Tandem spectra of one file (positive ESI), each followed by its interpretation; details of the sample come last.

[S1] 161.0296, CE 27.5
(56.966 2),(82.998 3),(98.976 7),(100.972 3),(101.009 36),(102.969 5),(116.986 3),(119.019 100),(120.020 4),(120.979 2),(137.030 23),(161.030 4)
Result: Probably not a sample metabolite as such: magnesium adduct ion, MgC4H9O5+.

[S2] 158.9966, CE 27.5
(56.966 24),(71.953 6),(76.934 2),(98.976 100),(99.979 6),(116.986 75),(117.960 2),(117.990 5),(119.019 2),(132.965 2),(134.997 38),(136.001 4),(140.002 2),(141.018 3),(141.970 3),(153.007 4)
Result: Likely inorganic or metal-containing ion.

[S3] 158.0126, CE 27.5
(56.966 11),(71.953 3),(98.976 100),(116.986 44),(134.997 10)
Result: Probably not a sample metabolite as such: calcium adduct ion, CaC4H8NO3+.

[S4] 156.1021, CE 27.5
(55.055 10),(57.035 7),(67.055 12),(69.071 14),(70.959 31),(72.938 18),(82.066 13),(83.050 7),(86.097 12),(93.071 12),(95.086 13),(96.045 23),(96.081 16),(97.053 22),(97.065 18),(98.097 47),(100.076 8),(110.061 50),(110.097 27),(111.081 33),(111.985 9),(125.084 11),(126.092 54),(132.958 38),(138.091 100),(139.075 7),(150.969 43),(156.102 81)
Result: C8H14NO2+; most likely C8H13NO2 as [M+H]+. No structure assigned.
Assigned peaks: m/z 55.055 C4H7+; m/z 57.035 C3H5O+ (loss of C5H9NO); m/z 67.055 C5H7+ (loss of C3H7NO2); m/z 69.071 C5H9+ (loss of C3H5NO2); m/z 82.066 C5H8N+ (loss of C3H6O2); m/z 83.050 C5H7O+ (loss of C3H7NO); m/z 86.097 C5H12N+ (loss of C3H2O2); m/z 93.071 C7H9+ (loss of CH5NO2); m/z 95.086 C7H11+ (loss of CH3NO2); m/z 96.045 C5H6NO+ (loss of C3H8O); m/z 96.081 C6H10N+ (loss of C2H4O2); m/z 97.065 C6H9O+ (loss of C2H5NO); m/z 98.097 C6H12N+ (loss of C2H2O2); m/z 100.076 C5H10NO+ (loss of C3H4O); m/z 110.061 C6H8NO+ (loss of C2H6O); m/z 110.097 C7H12N+ (loss of CH2O2); m/z 111.081 C7H11O+ (loss of CH3NO); m/z 126.092 C7H12NO+ (loss of CH2O); m/z 138.091 C8H12NO+ (loss of H2O); m/z 139.075 C8H11O2+ (loss of NH3); m/z 156.102 C8H14NO2+ precursor

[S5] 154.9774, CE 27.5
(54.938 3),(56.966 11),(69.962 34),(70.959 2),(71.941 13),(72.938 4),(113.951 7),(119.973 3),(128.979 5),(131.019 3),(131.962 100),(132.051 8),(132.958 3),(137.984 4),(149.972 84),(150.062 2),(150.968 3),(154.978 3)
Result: Likely inorganic or metal-containing ion.

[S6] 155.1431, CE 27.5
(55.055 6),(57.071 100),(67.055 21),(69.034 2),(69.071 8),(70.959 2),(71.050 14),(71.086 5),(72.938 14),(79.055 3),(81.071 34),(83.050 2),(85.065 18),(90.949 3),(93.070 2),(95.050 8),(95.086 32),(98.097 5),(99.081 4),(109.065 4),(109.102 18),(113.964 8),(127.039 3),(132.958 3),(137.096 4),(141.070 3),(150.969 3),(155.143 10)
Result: C10H19O+; most likely C10H18O as [M+H]+. No structure assigned.
Assigned peaks: m/z 55.055 C4H7+; m/z 57.071 C4H9+ (loss of C6H10O); m/z 67.055 C5H7+ (loss of C5H12O); m/z 69.071 C5H9+ (loss of C5H10O); m/z 71.050 C4H7O+ (loss of C6H12); m/z 71.086 C5H11+ (loss of C5H8O); m/z 81.071 C6H9+ (loss of C4H10O); m/z 85.065 C5H9O+ (loss of C5H10); m/z 95.086 C7H11+ (loss of C3H8O); m/z 99.081 C6H11O+ (loss of C4H8); m/z 109.102 C8H13+ (loss of C2H6O); m/z 155.143 C10H19O+ precursor

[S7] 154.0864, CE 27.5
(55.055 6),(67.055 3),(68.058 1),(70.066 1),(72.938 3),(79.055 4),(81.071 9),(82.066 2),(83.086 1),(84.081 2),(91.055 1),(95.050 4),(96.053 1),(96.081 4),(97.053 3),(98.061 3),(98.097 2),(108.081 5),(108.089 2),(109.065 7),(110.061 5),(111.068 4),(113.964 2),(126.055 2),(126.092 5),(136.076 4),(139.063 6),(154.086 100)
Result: C8H12NO2+; most likely C8H11NO2 as [M+H]+. No structure assigned.
Assigned peaks: m/z 55.055 C4H7+ (loss of C4H5NO2); m/z 67.055 C5H7+ (loss of C3H5NO2); m/z 70.066 C4H8N+ (loss of C4H4O2); m/z 79.055 C6H7+ (loss of C2H5NO2); m/z 81.071 C6H9+ (loss of C2H3NO2); m/z 82.066 C5H8N+ (loss of C3H4O2); m/z 83.086 C6H11+ (loss of C2HNO2); m/z 84.081 C5H10N+ (loss of C3H2O2); m/z 91.055 C7H7+ (loss of CH5NO2); m/z 95.050 C6H7O+ (loss of C2H5NO); m/z 96.081 C6H10N+ (loss of C2H2O2); m/z 98.061 C5H8NO+ (loss of C3H4O); m/z 98.097 C6H12N+ (loss of C2O2); m/z 108.081 C7H10N+ (loss of CH2O2); m/z 109.065 C7H9O+ (loss of CH3NO); m/z 110.061 C6H8NO+ (loss of C2H4O); m/z 126.055 C6H8NO2+ (loss of C2H4); m/z 126.092 C7H12NO+ (loss of CO); m/z 136.076 C8H10NO+ (loss of H2O); m/z 139.063 C7H9NO2+•; m/z 154.086 C8H12NO2+ precursor

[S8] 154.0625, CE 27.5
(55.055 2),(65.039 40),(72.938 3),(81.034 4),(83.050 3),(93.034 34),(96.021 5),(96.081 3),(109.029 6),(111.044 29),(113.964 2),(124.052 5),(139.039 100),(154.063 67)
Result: Candidate ion formulas, none certain: C4H13NO3P+ 0.21. Small ions: 139.039 C7H7O3+, 111.044 C6H7O2+, 109.029 C6H5O2+.

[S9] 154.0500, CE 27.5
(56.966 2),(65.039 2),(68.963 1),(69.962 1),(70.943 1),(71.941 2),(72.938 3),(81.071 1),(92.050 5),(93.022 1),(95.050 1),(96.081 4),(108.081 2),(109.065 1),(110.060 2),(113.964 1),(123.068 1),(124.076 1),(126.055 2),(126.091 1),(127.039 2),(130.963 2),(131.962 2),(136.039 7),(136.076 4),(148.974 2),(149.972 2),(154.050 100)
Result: C7H8NO3+; most likely C7H7NO3 as [M+H]+. No structure assigned.

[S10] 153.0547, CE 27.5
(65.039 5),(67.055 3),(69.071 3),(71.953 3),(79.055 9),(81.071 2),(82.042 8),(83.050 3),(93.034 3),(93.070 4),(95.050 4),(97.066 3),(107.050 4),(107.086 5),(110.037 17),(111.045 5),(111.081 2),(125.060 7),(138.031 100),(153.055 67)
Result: C8H9O3+; most likely C8H8O3 as [M+H]+. No structure assigned.
Assigned peaks: m/z 65.039 C5H5+ (loss of C3H4O3); m/z 79.055 C6H7+ (loss of C2H2O3); m/z 107.050 C7H7O+ (loss of CH2O2); m/z 110.037 C6H6O2+•; m/z 111.045 C6H7O2+ (loss of C2H2O); m/z 125.060 C7H9O2+ (loss of CO); m/z 138.031 C7H6O3+•; m/z 153.055 C8H9O3+ precursor
Structure candidates for C8H8O3 [M+H]+, most likely first: 3-Methoxytropolone, COc1ccccc(O)c1=O 0.18; not listed 0.82

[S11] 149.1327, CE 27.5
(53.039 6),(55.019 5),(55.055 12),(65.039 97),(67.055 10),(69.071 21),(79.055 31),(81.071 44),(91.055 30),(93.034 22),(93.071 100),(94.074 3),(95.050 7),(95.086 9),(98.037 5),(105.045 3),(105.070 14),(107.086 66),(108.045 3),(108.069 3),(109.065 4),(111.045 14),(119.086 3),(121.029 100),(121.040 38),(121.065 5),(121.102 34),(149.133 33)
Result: The ion is C11H17+.
Assigned peaks: m/z 53.039 C4H5+ (loss of C7H12); m/z 55.055 C4H7+ (loss of C7H10); m/z 65.039 C5H5+ (loss of C6H12); m/z 67.055 C5H7+ (loss of C6H10); m/z 69.071 C5H9+ (loss of C6H8); m/z 79.055 C6H7+ (loss of C5H10); m/z 81.071 C6H9+ (loss of C5H8); m/z 91.055 C7H7+ (loss of C4H10); m/z 93.071 C7H9+ (loss of C4H8); m/z 95.086 C7H11+ (loss of C4H6); m/z 105.070 C8H9+ (loss of C3H8); m/z 107.086 C8H11+ (loss of C3H6); m/z 121.102 C9H13+ (loss of C2H4); m/z 149.133 C11H17+ precursor

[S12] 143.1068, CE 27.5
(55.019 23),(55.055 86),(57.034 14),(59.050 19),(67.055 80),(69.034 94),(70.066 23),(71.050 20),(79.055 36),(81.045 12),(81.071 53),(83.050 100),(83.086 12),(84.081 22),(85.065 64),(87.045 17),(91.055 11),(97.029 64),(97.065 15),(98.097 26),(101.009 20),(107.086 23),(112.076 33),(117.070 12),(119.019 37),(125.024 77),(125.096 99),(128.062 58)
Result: Neutral losses: H2O to 125.096, 2 H2O to 107.086, C2H6O to 97.065, C4H8 to 87.045. Small ions: 125.096 C8H13O+, 112.076 C6H10NO+, 98.097 C6H12N+, 97.065 C6H9O+, 84.081 C5H10N+, 83.086 C6H11+. Commonly read as 84.081 (lysine or pipecolate immonium), though other structures fit.

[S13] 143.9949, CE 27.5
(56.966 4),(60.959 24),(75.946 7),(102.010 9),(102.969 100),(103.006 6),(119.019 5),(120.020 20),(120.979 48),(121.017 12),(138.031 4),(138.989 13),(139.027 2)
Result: Likely inorganic or metal-containing ion.

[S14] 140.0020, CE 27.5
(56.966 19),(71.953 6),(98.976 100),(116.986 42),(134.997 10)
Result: Likely inorganic or metal-containing ion.

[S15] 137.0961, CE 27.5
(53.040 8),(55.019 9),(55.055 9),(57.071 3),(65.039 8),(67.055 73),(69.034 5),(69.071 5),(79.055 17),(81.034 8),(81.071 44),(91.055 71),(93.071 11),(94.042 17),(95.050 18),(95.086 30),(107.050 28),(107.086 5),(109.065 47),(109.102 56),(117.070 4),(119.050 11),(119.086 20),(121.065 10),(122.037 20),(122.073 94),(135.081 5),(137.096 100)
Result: C9H13O+; most likely C9H12O as [M+H]+. No structure assigned.
Assigned peaks: m/z 53.040 C4H5+ (loss of C5H8O); m/z 55.019 C3H3O+ (loss of C6H10); m/z 55.055 C4H7+ (loss of C5H6O); m/z 65.039 C5H5+ (loss of C4H8O); m/z 67.055 C5H7+ (loss of C4H6O); m/z 69.034 C4H5O+ (loss of C5H8); m/z 69.071 C5H9+ (loss of C4H4O); m/z 79.055 C6H7+ (loss of C3H6O); m/z 81.034 C5H5O+ (loss of C4H8); m/z 81.071 C6H9+ (loss of C3H4O); m/z 91.055 C7H7+ (loss of C2H6O); m/z 93.071 C7H9+ (loss of C2H4O); m/z 94.042 C6H6O+•; m/z 95.050 C6H7O+ (loss of C3H6); m/z 95.086 C7H11+ (loss of C2H2O); m/z 107.050 C7H7O+ (loss of C2H6); m/z 107.086 C8H11+ (loss of CH2O); m/z 109.065 C7H9O+ (loss of C2H4); m/z 109.102 C8H13+ (loss of CO); m/z 119.086 C9H11+ (loss of H2O); m/z 121.065 C8H9O+ (loss of CH4); m/z 122.073 C8H10O+•; m/z 137.096 C9H13O+ precursor
Structure candidates for C9H12O [M+H]+, most likely first: 2,4,4-trimethylcyclohexa-2,5-dien-1-one, CC1=CC(C)(C)C=CC1=O 0.22; 2,3,6-Trimethylphenol, Cc1ccc(C)c(O)c1C 0.15; 2,3,5-trimethylphenol, Cc1cc(C)c(C)c(O)c1 0.09; 2,3,4-trimethylcyclohexa-2,5-dien-1-one, CC1=C(C)C(C)C=CC1=O 0.06; 3,4,5-trimethylphenol, Cc1cc(O)cc(C)c1C 0.06; not listed 0.42

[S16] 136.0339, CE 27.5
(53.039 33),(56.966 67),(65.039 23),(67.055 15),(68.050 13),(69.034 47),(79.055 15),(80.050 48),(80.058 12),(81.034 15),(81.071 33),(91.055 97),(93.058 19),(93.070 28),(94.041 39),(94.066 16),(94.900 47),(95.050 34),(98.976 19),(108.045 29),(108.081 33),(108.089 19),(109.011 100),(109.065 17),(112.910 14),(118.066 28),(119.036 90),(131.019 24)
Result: Unassigned.

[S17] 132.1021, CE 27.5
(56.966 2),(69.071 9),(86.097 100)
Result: C6H14NO2+; most likely C6H13NO2 as [M+H]+. No structure assigned. Likely class: Carboxylic acids and derivatives.
Assigned peaks: m/z 69.071 C5H9+ (loss of CH5NO2); m/z 86.097 C5H12N+ (loss of CH2O2)
Structure candidates for C6H13NO2 [M+H]+, most likely first: Leucine, CC(C)CC(N)C(=O)O 0.36; not listed 0.64

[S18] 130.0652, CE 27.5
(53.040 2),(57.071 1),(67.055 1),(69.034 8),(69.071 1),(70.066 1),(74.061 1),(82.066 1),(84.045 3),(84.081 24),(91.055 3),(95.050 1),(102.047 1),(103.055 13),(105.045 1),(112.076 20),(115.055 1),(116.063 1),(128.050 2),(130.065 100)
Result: Tentative composition C9H8N+. The call may need more than this one scan.

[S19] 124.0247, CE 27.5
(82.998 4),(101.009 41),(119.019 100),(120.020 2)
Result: Probably not a sample metabolite as such: magnesium adduct ion, MgC4H6NO2+.

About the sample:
Organism listed for the study: Amorpha fruticosa
MS platform: Q Exactive
Project: Reference metabolome of Amorpha fruticosa, several tissues, redundant spectra removed
